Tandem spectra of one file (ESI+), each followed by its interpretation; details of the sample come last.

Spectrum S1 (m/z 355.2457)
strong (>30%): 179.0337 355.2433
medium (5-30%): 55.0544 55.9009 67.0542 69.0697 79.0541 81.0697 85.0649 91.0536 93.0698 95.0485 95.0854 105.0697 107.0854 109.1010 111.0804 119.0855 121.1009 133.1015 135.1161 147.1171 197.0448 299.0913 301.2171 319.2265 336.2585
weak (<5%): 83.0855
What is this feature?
Best ion formula, uncertain: C18H36NaO5+. This scan alone may not settle the call. Elutes at 341 s.

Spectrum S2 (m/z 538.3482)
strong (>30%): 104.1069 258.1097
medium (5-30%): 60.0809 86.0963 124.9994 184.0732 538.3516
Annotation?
Tentatively the lipid LPC 18:1;O (C26H52NO8P, [M+H]+). Elutes at 342 s.
Peak assignments: 538.3516 precursor; 258.1097 C8H21NO6P+; 184.0732 C5H15NO4P+; 124.9994 C2H6O4P+; 104.1069 C5H14NO+; 86.0963 C5H12N+; 60.0809 C3H10N+

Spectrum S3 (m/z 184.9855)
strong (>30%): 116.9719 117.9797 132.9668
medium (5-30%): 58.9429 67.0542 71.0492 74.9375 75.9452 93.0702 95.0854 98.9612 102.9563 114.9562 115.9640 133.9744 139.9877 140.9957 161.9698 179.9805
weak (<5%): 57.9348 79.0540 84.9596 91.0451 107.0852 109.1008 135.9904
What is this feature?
Reads as inorganic or metal-containing ion. Elutes at 345 s.

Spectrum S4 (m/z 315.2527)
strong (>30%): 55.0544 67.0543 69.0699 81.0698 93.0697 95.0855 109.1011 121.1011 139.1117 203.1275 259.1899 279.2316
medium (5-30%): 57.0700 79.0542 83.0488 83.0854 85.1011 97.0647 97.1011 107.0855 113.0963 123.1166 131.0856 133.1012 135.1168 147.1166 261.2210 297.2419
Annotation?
Tentatively the lipid FA 18:1;O2 (C18H34O4, [M+H]+). Elutes at 349 s.
Peak assignments: 297.2419 C18H33O3+ loss of H2O; 279.2316 C18H31O2+ loss of 2 H2O; 261.2210 C18H29O+ loss of 3 H2O; 259.1899 C14H27O4+ loss of C4H8; 203.1275 C10H19O4+; 147.1166 C11H15+; 139.1117 C9H15O+; 135.1168 C10H15+; 133.1012 C10H13+; 131.0856 C10H11+; 123.1166 C9H15+; 121.1011 C9H13+; 113.0963 C7H13O+; 109.1011 C8H13+; 107.0855 C8H11+; 97.1011 C7H13+; 97.0647 C6H9O+; 95.0855 C7H11+; 93.0697 C7H9+; 85.1011 C6H13+; 83.0854 C6H11+; 83.0488 C5H7O+; 81.0698 C6H9+; 79.0542 C6H7+; 69.0699 C5H9+; 67.0543 C5H7+; 57.0700 C4H9+; 55.0544 C4H7+

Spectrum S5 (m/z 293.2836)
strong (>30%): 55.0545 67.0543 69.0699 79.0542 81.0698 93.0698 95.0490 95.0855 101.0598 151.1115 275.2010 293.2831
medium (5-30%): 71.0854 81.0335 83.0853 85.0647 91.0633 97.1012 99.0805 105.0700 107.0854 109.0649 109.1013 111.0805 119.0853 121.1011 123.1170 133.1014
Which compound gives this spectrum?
Best ion formula, uncertain: C20H37O+. Elutes at 350 s.
Peak assignments: 293.2831 precursor; 151.1115 C10H15O+; 133.1014 C10H13+; 123.1170 C9H15+; 121.1011 C9H13+; 119.0853 C9H11+; 111.0805 C7H11O+; 109.1013 C8H13+; 109.0649 C7H9O+; 107.0854 C8H11+; 105.0700 C8H9+; 99.0805 C6H11O+; 97.1012 C7H13+; 95.0855 C7H11+; 95.0490 C6H7O+; 93.0698 C7H9+; 85.0647 C5H9O+; 83.0853 C6H11+; 81.0698 C6H9+; 81.0335 C5H5O+; 79.0542 C6H7+; 71.0854 C5H11+; 69.0699 C5H9+; 67.0543 C5H7+; 55.0545 C4H7+

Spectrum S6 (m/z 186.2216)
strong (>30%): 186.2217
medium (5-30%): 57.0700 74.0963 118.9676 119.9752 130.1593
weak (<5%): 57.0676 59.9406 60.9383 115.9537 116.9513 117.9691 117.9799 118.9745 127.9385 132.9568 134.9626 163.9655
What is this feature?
Composition C12H28N+; not identified further. Elutes at 351 s.

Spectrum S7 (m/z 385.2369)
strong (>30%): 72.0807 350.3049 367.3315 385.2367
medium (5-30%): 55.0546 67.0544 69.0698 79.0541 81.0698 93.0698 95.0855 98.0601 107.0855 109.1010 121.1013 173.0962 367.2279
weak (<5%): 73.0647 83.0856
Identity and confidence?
Composition C24H33O4+; not identified further. This scan alone may not settle the call. Some main peaks are unassigned, so the spectrum may be mixed. Elutes at 352 s.

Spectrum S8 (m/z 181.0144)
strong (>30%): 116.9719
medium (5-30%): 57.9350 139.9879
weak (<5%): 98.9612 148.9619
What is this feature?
Reads as inorganic or metal-containing ion. Elutes at 354 s.

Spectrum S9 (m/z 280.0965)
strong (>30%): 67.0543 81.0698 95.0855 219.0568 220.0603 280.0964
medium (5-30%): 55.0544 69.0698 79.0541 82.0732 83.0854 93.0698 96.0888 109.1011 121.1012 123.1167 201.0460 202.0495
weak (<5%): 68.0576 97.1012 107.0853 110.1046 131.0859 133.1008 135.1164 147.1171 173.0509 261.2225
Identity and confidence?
Losses from the precursor: C6H6 to 202.0495. By mass alone: 131.0859 C10H11+, 109.1011 C8H13+, 97.1012 C7H13+, 95.0855 C7H11+, 93.0698 C7H9+, 83.0854 C6H11+, 81.0698 C6H9+, 79.0541 C6H7+, 69.0698 C5H9+, 67.0543 C5H7+, 55.0544 C4H7+. No confident formula. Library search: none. Elutes at 355 s.

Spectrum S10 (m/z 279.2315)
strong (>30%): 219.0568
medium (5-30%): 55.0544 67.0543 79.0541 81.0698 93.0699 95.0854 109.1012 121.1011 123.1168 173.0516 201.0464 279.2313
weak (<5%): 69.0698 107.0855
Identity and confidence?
Composition C18H31O2+; not identified further. Elutes at 356 s.

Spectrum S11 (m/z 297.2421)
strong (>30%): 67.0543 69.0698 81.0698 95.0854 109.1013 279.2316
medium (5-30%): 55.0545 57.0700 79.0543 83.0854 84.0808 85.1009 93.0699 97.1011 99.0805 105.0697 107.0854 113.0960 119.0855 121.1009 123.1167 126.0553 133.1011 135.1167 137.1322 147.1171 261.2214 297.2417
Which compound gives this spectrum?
Losses from the precursor: H2O to 279.2316, 2 H2O to 261.2214. By mass alone: 137.1322 C10H17+, 135.1167 C10H15+, 123.1167 C9H15+, 121.1009 C9H13+, 113.0960 C7H13O+, 109.1013 C8H13+, 107.0854 C8H11+, 99.0805 C6H11O+, 97.1011 C7H13+, 95.0854 C7H11+, 93.0699 C7H9+, 85.1009 C6H13+, 84.0808 C5H10N+, 83.0854 C6H11+, 81.0698 C6H9+, 79.0543 C6H7+, 69.0698 C5H9+, 67.0543 C5H7+, 57.0700 C4H9+, 55.0545 C4H7+. Often a marker: 84.0808 (lysine or pipecolate immonium); isomers are possible. No confident formula. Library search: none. Elutes at 356 s.

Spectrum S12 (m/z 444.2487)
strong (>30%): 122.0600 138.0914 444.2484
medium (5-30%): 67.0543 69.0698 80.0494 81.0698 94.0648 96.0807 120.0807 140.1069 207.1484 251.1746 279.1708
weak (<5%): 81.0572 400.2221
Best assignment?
Formula candidates: C24H34N3O5+, score 0.70. The first would be C24H33N3O5 as [M+H]+. If C24H34N3O5+: fragments: 400.2221 C22H30N3O4+, 279.1708 C15H23N2O3+, 251.1746 C14H23N2O2+, 207.1484 C12H19N2O+, 140.1069 C8H14NO+, 138.0914 C8H12NO+, 122.0600 C7H8NO+, 120.0807 C8H10N+, 96.0807 C6H10N+, 94.0648 C6H8N+, 81.0698 C6H9+, 80.0494 C5H6N+, 69.0698 C5H9+, 67.0543 C5H7+. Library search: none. Elutes at 357 s.

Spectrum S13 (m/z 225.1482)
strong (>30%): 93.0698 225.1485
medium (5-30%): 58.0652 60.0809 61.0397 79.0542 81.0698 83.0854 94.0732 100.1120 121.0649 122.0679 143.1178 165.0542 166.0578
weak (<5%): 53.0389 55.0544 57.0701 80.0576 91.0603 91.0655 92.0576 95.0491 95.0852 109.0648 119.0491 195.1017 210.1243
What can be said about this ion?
Ion C13H21O3+, likely [M+H]+ of C13H20O3; structure open. Elutes at 359 s.

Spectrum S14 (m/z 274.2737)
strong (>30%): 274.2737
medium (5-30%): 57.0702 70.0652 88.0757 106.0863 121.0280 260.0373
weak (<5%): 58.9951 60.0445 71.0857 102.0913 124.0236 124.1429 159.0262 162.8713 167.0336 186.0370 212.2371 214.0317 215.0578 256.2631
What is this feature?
Composition C16H36NO2+; not identified further. Class: Fatty Acyls. Elutes at 362 s.
Peak assignments: 274.2737 precursor; 256.2631 C16H34NO+ loss of H2O; 212.2371 C14H30N+ loss of C2H6O2; 71.0857 C5H11+; 57.0702 C4H9+

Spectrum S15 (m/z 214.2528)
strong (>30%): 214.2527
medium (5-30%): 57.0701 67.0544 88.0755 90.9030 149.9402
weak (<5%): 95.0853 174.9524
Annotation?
Composition C14H32N+; not identified further. Elutes at 367 s.

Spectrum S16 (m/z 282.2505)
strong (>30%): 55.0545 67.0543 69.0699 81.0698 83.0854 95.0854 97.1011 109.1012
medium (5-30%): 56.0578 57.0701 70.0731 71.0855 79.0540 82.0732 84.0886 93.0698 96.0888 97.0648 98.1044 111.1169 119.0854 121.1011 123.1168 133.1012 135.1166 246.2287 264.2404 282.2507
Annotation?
Composition C18H33O2+; not identified further. The selected precursor is its M+1 isotope peak. Elutes at 370 s.

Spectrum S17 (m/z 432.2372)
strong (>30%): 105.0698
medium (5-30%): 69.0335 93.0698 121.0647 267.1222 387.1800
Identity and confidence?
Best ion formula, uncertain: C24H34NO6+. Elutes at 371 s.
Peak assignments: 387.1800 C22H27O6+ loss of C2H7N; 267.1222 C14H19O5+; 121.0647 C8H9O+; 105.0698 C8H9+; 93.0698 C7H9+; 69.0335 C4H5O+

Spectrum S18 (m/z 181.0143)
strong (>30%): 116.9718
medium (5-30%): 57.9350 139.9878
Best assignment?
Reads as inorganic or metal-containing ion. Elutes at 375 s.

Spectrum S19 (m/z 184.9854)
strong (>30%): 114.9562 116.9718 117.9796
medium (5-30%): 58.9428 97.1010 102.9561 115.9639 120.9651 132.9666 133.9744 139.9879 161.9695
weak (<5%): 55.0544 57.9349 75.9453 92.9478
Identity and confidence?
Reads as inorganic or metal-containing ion. Elutes at 378 s.

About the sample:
Organism: Mus musculus
Acquired on: Q Exactive
Genotype: wild type
Material: feces
Extract: 70% methanol
Title: BAAT knockout mouse metabolome
Keywords: Mouse, bile acid, BAAT
